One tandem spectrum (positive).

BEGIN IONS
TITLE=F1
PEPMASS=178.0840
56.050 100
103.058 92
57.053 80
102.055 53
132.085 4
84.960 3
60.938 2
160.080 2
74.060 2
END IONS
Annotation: By mass alone: 102.055 C4H8NO2+, 56.050 C3H6N+. The spectrum may be mixed. Elutes at 541 s. Collision energy 35.

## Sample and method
Acquired on: Thermo Orbitrap ID-X tribrid
Run type: pooled QC
Sample: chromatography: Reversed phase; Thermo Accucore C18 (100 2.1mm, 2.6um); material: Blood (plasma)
Project: Metabolomics of COVID patients
